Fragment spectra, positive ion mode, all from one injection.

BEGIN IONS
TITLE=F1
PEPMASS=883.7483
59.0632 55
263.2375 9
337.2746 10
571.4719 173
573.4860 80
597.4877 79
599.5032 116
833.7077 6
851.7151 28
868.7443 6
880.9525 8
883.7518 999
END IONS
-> Tentative composition C55H99N2O6+. This ion alone may not settle the call. Retention time: 585 s.
Annotated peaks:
  883.7518: C55H99N2O6+ (precursor)
  599.5032: C39H67O4+
  597.4877: C39H65O4+
  571.4719: C37H63O4+
  337.2746: C21H37O3+
  263.2375: C18H31O+

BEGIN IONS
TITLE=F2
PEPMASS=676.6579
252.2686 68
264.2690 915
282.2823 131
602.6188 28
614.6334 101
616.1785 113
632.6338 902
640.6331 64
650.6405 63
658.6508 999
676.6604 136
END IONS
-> Candidate ion formulas, none certain: C44H86NO3+ (59% of fragment height). The first would be C44H85NO3 as [M+H]+. Assuming C44H86NO3+: fragments: 658.6508 C44H84NO2+, 632.6338 C42H82NO2+, 264.2690 C18H34N+, 252.2686 C17H34N+. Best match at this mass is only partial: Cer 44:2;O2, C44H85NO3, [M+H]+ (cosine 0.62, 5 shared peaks). Retention time: 534 s.

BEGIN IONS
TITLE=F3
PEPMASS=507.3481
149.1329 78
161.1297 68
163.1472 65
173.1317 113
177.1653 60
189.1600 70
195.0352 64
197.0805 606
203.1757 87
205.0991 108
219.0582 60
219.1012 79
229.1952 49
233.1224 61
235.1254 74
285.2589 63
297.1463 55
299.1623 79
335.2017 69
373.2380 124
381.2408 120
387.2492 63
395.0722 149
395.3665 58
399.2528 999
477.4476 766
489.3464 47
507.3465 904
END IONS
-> Fragments with one fitting formula: 173.1317 C13H17+, 149.1329 C11H17+. Retention time: 569 s.

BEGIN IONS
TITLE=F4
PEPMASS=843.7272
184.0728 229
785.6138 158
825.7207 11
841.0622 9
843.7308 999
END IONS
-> Probably SM 44:1;O2, C49H99N2O6P, as [M+H]+. This scan alone may not settle the call. Retention time: 530 s.
Annotated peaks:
  843.7308: C49H100N2O6P+ (precursor)
  825.7207: C49H98N2O5P+ loss of H2O
  184.0728: C5H15NO4P+

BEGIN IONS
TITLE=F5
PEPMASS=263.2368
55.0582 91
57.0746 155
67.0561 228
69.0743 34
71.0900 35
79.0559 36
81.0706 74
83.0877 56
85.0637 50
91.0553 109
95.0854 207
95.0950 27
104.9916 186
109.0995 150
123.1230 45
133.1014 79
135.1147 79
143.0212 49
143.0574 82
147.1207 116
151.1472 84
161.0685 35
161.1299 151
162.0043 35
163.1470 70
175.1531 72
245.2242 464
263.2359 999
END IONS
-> Composition C18H31O+; not identified further. This scan alone may not settle the call. Retention time: 608 s.

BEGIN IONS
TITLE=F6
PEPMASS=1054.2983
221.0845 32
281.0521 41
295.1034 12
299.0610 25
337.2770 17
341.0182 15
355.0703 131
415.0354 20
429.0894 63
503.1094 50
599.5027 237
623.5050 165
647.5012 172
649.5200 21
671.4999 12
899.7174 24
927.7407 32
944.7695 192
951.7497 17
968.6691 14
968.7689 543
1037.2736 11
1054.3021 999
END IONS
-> Likely siloxane background ion. This scan alone may not settle the call. Retention time: 593 s.

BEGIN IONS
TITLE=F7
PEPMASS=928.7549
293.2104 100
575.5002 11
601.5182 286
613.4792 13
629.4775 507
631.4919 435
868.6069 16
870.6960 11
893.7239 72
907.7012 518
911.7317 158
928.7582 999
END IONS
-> Composition C57H102NO8+; not identified further. Class: Glycerolipids. Retention time: 520 s.
Annotated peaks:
  928.7582: C57H102NO8+ (precursor)
  911.7317: C57H99O8+ loss of NH3
  893.7239: C57H97O7+ loss of H2O + NH3
  631.4919: C39H67O6+
  629.4775: C39H65O6+
  601.5182: C39H69O4+
  293.2104: C18H29O3+

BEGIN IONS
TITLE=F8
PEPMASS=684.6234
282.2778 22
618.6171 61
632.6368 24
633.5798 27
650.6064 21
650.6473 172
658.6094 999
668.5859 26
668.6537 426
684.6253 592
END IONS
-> Likely inorganic or metal-containing ion. Retention time: 523 s.

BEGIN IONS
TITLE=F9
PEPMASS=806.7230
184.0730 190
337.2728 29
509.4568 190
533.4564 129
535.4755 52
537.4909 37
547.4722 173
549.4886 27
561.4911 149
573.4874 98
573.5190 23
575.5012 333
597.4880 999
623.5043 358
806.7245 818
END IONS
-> Tentative composition C50H96NO6+. Retention time: 599 s.

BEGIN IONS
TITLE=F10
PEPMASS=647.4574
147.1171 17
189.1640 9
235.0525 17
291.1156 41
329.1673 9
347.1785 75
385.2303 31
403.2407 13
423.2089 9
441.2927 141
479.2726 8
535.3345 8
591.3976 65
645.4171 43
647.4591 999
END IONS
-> [M+H]+ of C42H63O3P; best candidate, uncertain: Irgafos 168, CC(C)(C)c1ccc(OP(Oc2ccc(C(C)(C)C)cc2C(C)(C)C)Oc2ccc(C(C)(C)C)cc2C(C)(C)C)c(C(C)(C)C)c1. Class: Benzene and substituted derivatives. Retention time: 537 s.
Candidates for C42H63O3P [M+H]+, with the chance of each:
  Irgafos 168, CC(C)(C)c1ccc(OP(Oc2ccc(C(C)(C)C)cc2C(C)(C)C)Oc2ccc(C(C)(C)C)cc2C(C)(C)C)c(C(C)(C)C)c1 0.60
  tris(3,5-ditert-butylphenyl) phosphite, CC(C)(C)c1cc(OP(Oc2cc(C(C)(C)C)cc(C(C)(C)C)c2)Oc2cc(C(C)(C)C)cc(C(C)(C)C)c2)cc(C(C)(C)C)c1 0.07
  none of these 0.33
Annotated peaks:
  647.4591: C42H64O3P+ (precursor)
  591.3976: C38H56O3P+ loss of C4H8
  535.3345: C34H48O3P+
  479.2726: C30H40O3P+
  423.2089: C26H32O3P+
  403.2407: C24H36O3P+
  235.0525: C12H12O3P+
  189.1640: C14H21+
  147.1171: C11H15+

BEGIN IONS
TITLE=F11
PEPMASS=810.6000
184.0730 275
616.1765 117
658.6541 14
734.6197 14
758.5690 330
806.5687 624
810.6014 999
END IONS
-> Tentative composition C46H85NO8P+. Retention time: 535 s.

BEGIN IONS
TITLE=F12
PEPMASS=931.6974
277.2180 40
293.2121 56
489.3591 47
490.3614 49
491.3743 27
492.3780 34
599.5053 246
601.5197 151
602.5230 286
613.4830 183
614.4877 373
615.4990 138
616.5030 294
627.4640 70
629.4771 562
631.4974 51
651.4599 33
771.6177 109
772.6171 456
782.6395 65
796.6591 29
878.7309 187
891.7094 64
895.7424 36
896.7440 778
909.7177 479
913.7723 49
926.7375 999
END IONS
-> Tentative composition C57H96NaO8+. Class: Glycerolipids. This ion alone may not settle the call. Retention time: 511 s.
Annotated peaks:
  772.6171: C46H85NaO7+•
  627.4640: C39H63O6+
  599.5053: C39H67O4+
  489.3591: C30H49O5+
  293.2121: C18H29O3+

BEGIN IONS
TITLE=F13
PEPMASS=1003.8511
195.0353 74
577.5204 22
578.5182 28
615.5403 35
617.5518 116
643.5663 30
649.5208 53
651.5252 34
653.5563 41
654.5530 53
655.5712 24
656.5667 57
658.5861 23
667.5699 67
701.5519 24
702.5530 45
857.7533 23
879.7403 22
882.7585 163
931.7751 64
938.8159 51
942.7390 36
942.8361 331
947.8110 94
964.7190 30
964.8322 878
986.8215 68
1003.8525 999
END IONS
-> Tentative composition C65H112NO6+. The selected precursor is its M+1 isotope peak. Retention time: 631 s.

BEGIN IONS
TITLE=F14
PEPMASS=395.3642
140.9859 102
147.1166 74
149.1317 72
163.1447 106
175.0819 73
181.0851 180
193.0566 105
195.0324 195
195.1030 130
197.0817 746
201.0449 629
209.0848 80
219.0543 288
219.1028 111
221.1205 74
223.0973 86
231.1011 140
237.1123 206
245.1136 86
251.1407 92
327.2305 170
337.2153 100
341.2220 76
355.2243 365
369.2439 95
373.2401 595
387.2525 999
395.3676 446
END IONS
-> Fragments with one fitting formula: 147.1166 C11H15+. Retention time: 569 s.

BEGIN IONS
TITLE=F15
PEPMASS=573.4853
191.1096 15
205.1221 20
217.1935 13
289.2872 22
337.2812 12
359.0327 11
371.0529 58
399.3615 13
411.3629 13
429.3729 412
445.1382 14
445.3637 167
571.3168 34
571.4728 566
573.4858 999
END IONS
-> Candidate ion formulas, none certain: C37H65O4+ (45% of fragment height). Retention time: 589 s.

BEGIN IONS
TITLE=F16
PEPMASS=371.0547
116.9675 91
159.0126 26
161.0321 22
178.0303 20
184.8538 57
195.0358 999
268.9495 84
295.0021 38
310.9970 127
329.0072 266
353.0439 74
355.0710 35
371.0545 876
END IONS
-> Likely metal adduct ion. Retention time: 603 s.

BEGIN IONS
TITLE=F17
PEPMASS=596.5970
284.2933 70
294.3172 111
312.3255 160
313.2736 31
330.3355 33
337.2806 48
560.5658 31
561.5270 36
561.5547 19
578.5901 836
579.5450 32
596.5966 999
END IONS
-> Probably Cer 38:0;O2, C38H77NO3, as [M+H]+. Retention time: 489 s.
Annotated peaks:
  596.5966: C38H78NO3+ (precursor)
  578.5901: C38H76NO2+ loss of H2O
  312.3255: C20H42NO+
  294.3172: C20H40N+
  284.2933: C18H38NO+

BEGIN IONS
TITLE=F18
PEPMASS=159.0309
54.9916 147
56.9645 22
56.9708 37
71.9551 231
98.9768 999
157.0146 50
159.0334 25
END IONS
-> Likely inorganic or metal-containing ion. Retention time: 503 s.

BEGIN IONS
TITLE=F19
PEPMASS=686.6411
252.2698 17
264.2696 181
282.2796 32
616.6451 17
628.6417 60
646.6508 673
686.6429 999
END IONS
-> Probably Cer 43:1;O2, C43H85NO3, as [M+Na]+. This ion alone may not settle the call. Retention time: 544 s.
Annotated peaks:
  686.6429: C43H85NNaO3+ (precursor)
  628.6417: C43H82NO+ loss of H3NaO2
  282.2796: C18H36NO+
  264.2696: C18H34N+

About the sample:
Sample origin: Rattus norvegicus
Preparation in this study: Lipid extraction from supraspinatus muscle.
Run details: health: rotator cuff tear; time: 0 days after surgery; material: supraspinatus muscle; setting: right shoulder
Dataset: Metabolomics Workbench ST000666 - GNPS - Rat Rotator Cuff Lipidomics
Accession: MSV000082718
